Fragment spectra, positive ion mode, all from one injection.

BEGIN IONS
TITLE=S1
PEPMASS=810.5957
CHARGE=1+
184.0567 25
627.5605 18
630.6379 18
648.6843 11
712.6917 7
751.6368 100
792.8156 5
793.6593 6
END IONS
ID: Tentative composition C46H85NO8P+. Retention time: 4946 s.

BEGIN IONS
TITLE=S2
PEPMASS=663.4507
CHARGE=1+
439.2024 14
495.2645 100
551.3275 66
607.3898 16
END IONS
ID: [M+H]+ of C42H63O4P, probably Tris(2,4-di-tert-butylphenyl)phosphate, CC(C)(C)c1ccc(OP(=O)(Oc2ccc(C(C)(C)C)cc2C(C)(C)C)Oc2ccc(C(C)(C)C)cc2C(C)(C)C)c(C(C)(C)C)c1. Likely class: Organic phosphoric acids and derivatives. Retention time: 4947 s.
Possible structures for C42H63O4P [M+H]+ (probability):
  Tris(2,4-di-tert-butylphenyl)phosphate, CC(C)(C)c1ccc(OP(=O)(Oc2ccc(C(C)(C)C)cc2C(C)(C)C)Oc2ccc(C(C)(C)C)cc2C(C)(C)C)c(C(C)(C)C)c1, p=80%
  tris(3,5-ditert-butylphenyl) phosphate, CC(C)(C)c1cc(OP(=O)(Oc2cc(C(C)(C)C)cc(C(C)(C)C)c2)Oc2cc(C(C)(C)C)cc(C(C)(C)C)c2)cc(C(C)(C)C)c1, p=4%
  none of these, p=16%
Peak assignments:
  m/z 439.2024 C26H32O4P+
  m/z 495.2645 C30H40O4P+ (C12H24 lost)
  m/z 551.3275 C34H48O4P+ (C8H16 lost)
  m/z 607.3898 C38H56O4P+ (C4H8 lost)

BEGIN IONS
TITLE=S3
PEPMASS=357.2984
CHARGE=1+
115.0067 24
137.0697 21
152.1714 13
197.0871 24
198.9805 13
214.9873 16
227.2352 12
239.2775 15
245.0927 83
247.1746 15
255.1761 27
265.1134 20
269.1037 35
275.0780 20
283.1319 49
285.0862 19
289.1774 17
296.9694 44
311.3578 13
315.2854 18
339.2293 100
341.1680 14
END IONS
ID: Tentative composition C21H41O4+. A better scan would help confirm this. Much of the strong signal is not assigned to this ion. Retention time: 4955 s.

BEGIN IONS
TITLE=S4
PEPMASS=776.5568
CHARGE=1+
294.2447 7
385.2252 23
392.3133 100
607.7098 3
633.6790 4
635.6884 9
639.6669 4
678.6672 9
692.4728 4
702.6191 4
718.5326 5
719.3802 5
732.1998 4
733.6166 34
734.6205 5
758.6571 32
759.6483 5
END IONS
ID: Tentative composition C45H79NO7P+. A better scan would help confirm this. Retention time: 4961 s.

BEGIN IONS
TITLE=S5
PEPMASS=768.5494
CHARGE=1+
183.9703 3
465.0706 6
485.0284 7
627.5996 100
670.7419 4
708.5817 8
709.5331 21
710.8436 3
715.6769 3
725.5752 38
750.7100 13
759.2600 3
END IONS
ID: Tentative composition C43H79NO8P+. Retention time: 4963 s.

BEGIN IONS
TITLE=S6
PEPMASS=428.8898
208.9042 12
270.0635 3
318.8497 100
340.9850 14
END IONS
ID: The ion is C9H16Cl6O4P+. A better scan would help confirm this. Much of the strong signal is not assigned to this ion. Retention time: 4964 s.

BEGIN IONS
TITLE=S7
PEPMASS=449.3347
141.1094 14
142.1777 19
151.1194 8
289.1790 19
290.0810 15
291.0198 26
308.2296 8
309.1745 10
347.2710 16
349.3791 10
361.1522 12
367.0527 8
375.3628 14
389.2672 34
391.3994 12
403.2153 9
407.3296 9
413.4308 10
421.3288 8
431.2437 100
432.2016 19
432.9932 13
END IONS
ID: Tentative composition C26H45N2O4+. A better scan would help confirm this. Retention time: 4966 s.

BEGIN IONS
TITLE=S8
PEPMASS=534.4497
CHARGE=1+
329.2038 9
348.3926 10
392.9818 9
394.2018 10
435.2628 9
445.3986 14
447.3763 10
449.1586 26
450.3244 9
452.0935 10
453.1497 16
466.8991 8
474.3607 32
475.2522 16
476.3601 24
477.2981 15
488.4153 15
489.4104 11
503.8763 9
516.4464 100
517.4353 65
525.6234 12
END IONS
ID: Tentative composition C33H60NO4+. Much of the strong signal is not assigned to this ion. Retention time: 4967 s.

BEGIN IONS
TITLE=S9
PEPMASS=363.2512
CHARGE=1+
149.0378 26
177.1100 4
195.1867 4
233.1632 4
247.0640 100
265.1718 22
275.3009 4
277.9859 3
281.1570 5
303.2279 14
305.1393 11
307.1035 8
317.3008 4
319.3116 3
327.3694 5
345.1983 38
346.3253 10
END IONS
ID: Tentative composition C22H35O4+. A better scan would help confirm this. Much of the strong signal is not assigned to this ion. Retention time: 4970 s.

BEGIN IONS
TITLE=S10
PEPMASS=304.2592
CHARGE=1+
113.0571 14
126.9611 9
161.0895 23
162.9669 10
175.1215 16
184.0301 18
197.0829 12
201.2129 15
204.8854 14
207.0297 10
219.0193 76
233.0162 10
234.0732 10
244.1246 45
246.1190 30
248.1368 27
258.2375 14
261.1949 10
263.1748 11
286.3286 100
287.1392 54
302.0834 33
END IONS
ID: The ion is C18H35NNaO+. Another ion of the same compound would help confirm this. Much of the strong signal is not assigned to this ion. Retention time: 4971 s.

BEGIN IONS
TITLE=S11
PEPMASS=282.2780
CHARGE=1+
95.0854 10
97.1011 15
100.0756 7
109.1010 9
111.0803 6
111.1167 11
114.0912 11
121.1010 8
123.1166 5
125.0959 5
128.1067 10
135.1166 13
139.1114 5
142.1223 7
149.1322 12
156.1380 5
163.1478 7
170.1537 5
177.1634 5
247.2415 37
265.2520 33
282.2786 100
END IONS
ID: A weak lead: FA 18:1 amide, C18H35NO, [M+H]+. Retention time: 4974 s.
Peak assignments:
  m/z 95.0854 C7H11+ (C11H25NO lost)
  m/z 97.1011 C7H13+ (C11H23NO lost)
  m/z 100.0756 C5H10NO+ (C13H26 lost)
  m/z 109.1010 C8H13+ (C10H23NO lost)
  m/z 111.0803 C7H11O+ (C11H25N lost)
  m/z 111.1167 C8H15+ (C10H21NO lost)
  m/z 114.0912 C6H12NO+ (C12H24 lost)
  m/z 121.1010 C9H13+ (C9H23NO lost)
  m/z 123.1166 C9H15+ (C9H21NO lost)
  m/z 125.0959 C8H13O+ (C10H23N lost)
  m/z 128.1067 C7H14NO+ (C11H22 lost)
  m/z 135.1166 C10H15+ (C8H21NO lost)
  m/z 139.1114 C9H15O+ (C9H21N lost)
  m/z 142.1223 C8H16NO+ (C10H20 lost)
  m/z 149.1322 C11H17+ (C7H19NO lost)
  m/z 156.1380 C9H18NO+ (C9H18 lost)
  m/z 170.1537 C10H20NO+ (C8H16 lost)
  m/z 247.2415 C18H31+ (H2O + NH3 lost)
  m/z 265.2520 C18H33O+ (NH3 lost)
  m/z 282.2786 C18H36NO+ (precursor)

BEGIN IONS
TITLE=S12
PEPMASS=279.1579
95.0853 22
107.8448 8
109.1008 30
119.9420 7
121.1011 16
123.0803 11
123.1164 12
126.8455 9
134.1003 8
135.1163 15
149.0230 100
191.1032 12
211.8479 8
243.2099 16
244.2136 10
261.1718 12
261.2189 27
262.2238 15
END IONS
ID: Likely formula C16H22O4 ([M+H]+, ion C16H23O4+). Likely class: Benzene and substituted derivatives. A better scan would help confirm this. Retention time: 4976 s.
Possible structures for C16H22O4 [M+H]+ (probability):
  Dibutyl phthalate, CCCCOC(=O)c1ccccc1C(=O)OCCCC, p=24%
  Diisobutyl phthalate, CC(C)COC(=O)c1ccccc1C(=O)OCC(C)C, p=3%
  Dibutyl terephthalate, CCCCOC(=O)c1ccc(C(=O)OCCCC)cc1, p=3%
  none of these, p=70%
Peak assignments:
  m/z 95.0853 C7H11+ (C9H12O4 lost)
  m/z 109.1008 C8H13+ (C8H10O4 lost)
  m/z 121.1011 C9H13+ (C7H10O4 lost)
  m/z 123.0803 C8H11O+ (C8H12O3 lost)
  m/z 123.1164 C9H15+ (C7H8O4 lost)
  m/z 135.1163 C10H15+ (C6H8O4 lost)
  m/z 149.0230 C8H5O3+ (C8H18O lost)

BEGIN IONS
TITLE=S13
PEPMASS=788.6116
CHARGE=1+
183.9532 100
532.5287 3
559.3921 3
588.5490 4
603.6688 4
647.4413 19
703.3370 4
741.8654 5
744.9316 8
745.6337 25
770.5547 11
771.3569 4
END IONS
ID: Tentative composition C44H87NO8P+. Retention time: 4978 s.

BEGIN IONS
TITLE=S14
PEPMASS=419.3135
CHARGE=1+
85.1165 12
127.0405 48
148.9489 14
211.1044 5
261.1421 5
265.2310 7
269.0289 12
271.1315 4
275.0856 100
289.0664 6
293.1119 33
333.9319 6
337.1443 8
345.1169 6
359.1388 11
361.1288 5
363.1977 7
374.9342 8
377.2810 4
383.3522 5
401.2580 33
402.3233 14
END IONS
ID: The ion is C26H43O4+. A better scan would help confirm this. Much of the strong signal is not assigned to this ion. Retention time: 4979 s.

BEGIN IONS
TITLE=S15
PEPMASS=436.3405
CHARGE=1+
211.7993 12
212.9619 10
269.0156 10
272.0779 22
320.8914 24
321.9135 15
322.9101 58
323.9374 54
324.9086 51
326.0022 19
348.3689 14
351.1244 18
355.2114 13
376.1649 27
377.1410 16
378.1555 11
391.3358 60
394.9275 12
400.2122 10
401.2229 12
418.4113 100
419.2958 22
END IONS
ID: Tentative composition C26H46NO4+. Much of the strong signal is not assigned to this ion. Retention time: 4981 s.

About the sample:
Sample origin: Mus musculus
Acquired on: LTQ Orbitrap Velos
Preparation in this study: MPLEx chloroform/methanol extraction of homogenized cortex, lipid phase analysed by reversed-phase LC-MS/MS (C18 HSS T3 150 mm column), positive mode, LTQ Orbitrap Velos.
Sample metadata: extract: MPLEx chloroform/methanol, lipid phase; method: LC-MS/MS lipidomics, positive mode, C18 150 mm; strain: C57BL/6J; material: brain cortex; time: 6 days; treatment: wild-type West Nile virus
Title: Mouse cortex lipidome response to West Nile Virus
